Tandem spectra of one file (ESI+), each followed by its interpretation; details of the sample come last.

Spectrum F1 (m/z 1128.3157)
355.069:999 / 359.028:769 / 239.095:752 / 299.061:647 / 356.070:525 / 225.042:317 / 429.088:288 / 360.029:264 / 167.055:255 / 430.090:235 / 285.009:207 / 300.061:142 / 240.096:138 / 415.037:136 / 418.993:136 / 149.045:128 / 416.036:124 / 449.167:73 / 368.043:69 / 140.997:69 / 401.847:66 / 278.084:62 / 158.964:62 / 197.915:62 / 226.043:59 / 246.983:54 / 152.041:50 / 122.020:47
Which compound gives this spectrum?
Reads as siloxane background ion. Confidence 0.95. tR 20.0 min.

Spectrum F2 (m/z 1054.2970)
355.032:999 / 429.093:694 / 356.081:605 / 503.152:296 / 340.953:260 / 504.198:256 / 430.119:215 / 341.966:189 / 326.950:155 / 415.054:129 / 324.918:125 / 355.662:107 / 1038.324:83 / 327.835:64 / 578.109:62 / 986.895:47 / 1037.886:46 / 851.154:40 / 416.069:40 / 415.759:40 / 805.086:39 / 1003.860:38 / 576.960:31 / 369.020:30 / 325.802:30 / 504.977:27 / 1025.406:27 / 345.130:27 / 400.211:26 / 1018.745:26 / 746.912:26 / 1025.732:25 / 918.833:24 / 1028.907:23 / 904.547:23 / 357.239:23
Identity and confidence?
Reads as siloxane background ion. This scan alone may not settle the call. Confidence 0.93. tR 20.2 min.

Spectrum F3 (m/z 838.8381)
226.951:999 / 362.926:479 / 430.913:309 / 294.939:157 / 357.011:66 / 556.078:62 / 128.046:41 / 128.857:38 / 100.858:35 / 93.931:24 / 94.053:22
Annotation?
Likely salt cluster ion: C12H8O20F6Na11+. Confidence 0.89. tR 20.3 min.

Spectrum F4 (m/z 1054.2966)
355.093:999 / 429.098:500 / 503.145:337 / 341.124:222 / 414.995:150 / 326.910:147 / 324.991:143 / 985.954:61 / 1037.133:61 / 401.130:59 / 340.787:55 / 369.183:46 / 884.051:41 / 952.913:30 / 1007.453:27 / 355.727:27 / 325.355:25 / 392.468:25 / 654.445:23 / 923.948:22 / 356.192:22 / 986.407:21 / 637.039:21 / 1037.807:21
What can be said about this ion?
Reads as siloxane background ion. This scan alone may not settle the call. Confidence 0.93. tR 20.1 min.

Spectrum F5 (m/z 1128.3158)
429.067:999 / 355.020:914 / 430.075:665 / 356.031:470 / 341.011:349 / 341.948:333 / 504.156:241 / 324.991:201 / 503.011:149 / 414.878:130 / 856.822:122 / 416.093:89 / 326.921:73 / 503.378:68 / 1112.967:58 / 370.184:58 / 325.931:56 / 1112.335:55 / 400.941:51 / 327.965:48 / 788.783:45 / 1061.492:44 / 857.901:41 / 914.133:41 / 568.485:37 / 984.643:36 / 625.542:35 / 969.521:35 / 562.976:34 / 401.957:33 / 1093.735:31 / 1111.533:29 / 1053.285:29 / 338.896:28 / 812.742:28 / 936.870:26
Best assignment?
Reads as siloxane background ion. This scan alone may not settle the call. Confidence 0.93. tR 20.1 min.

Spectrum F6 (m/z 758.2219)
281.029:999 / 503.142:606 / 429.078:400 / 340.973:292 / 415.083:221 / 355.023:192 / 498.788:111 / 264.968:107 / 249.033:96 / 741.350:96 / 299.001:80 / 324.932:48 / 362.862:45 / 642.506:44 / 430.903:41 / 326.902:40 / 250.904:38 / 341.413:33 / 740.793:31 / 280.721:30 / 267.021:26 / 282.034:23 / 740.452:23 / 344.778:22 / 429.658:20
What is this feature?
Reads as siloxane background ion. This scan alone may not settle the call. Confidence 0.93. tR 20.2 min.

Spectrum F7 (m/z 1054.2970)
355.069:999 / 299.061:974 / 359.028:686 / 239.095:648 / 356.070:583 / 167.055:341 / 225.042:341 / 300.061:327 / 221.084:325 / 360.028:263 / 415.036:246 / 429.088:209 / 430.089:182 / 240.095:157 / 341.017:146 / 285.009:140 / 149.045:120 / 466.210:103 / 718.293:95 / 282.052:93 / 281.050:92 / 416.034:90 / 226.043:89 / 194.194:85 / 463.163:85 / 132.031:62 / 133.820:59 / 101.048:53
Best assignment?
Reads as siloxane background ion. Confidence 0.95. tR 20.2 min.

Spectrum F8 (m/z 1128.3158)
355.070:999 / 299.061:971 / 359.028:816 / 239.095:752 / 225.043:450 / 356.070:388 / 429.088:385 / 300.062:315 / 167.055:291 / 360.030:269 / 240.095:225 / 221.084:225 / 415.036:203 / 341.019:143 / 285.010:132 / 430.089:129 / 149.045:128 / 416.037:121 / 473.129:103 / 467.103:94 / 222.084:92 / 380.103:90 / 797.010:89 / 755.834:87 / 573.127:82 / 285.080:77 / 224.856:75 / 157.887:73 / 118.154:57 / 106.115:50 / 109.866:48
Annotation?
Reads as siloxane background ion. Confidence 0.95. tR 20.2 min.

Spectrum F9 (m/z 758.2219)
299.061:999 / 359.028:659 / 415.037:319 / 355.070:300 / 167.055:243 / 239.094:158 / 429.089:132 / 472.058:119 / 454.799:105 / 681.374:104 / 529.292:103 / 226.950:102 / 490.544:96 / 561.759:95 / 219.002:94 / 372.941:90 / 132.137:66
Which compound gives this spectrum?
Reads as siloxane background ion. Confidence 0.95. tR 20.2 min.

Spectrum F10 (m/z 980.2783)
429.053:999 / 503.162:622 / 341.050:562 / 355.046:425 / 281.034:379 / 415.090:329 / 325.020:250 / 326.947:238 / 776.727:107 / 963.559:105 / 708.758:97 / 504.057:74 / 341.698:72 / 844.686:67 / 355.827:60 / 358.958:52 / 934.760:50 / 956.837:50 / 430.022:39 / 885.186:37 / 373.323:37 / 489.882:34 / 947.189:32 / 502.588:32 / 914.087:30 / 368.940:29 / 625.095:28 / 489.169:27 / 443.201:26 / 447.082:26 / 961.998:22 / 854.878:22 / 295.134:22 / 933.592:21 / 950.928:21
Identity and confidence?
Reads as siloxane background ion. This scan alone may not settle the call. Confidence 0.93. tR 20.2 min.

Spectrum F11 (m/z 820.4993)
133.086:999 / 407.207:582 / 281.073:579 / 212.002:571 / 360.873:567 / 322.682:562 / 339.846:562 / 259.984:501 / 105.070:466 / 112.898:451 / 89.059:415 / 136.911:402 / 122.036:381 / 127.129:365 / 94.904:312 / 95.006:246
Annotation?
Small ions: 133.086 C6H13O3+, 105.070 C8H9+, 89.059 C4H9O2+. Often a marker: 133.086 (polyethylene glycol unit), 89.059 (polyethylene glycol unit); isomers are possible. No confident formula. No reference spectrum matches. tR 20.2 min.

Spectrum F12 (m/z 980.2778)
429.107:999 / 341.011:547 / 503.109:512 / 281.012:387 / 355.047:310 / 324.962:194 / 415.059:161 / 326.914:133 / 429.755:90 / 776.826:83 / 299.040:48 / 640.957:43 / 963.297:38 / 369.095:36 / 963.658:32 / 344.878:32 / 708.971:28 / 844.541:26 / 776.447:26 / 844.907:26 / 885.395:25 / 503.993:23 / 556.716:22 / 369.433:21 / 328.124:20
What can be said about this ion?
Reads as siloxane background ion. This scan alone may not settle the call. Confidence 0.93. tR 20.1 min.

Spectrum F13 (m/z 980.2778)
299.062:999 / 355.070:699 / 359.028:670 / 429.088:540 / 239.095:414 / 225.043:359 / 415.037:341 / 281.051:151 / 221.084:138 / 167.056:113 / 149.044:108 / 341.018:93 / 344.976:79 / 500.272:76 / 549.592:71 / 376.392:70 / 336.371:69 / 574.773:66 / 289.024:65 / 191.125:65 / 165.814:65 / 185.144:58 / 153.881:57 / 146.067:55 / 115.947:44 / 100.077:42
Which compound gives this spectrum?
Small ions: 167.056 C6H7N4O2+, 149.044 C5H9O5+. No confident formula. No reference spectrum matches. tR 20.1 min.

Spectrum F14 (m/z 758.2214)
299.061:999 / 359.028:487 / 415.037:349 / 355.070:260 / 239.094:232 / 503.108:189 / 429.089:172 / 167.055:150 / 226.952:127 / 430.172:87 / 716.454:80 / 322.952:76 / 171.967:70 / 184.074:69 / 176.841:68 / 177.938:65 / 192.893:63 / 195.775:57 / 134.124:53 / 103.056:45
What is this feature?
Reads as siloxane background ion. Confidence 0.95. tR 20.1 min.

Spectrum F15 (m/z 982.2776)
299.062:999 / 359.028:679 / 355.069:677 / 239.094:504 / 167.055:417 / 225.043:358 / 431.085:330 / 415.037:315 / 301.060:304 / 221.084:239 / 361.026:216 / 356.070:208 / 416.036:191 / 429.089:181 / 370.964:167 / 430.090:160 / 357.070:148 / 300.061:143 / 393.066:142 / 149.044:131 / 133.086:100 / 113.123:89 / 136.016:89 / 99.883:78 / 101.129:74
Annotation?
Reads as siloxane background ion. Confidence 0.95. tR 20.1 min.

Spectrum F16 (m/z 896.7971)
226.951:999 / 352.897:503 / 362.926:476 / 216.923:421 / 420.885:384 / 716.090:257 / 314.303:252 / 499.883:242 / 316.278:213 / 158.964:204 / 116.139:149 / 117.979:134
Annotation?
Likely salt cluster ion: C12H12O24ClNa14+. Confidence 0.66. tR 20.1 min.

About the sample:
Source: Komagataella phaffii
Mass spectrometer: Orbitrap ID-X
Preparation in this study: Reverse phase Acquity HSS T3 column (2.1x150 mm, 1.8 um), ACN/water and IPA/ACN with ammonium formate and formic acid, 23 min gradient; Orbitrap ID-X, positive mode, MSn with ion trap MS3.
Study design: Lipidomics of the yeast Komagataella phaffii by reverse-phase LC-MS/MS and MSn on an Orbitrap ID-X. The data set serves lipid annotation using MS3 fragmentation; no experimental groups are compared.
Sample metadata: method: reverse phase, positive mode, MSn (MS3) on Orbitrap ID-X; material: yeast cells
Project: Komagataella phaffii lipids RP IDX
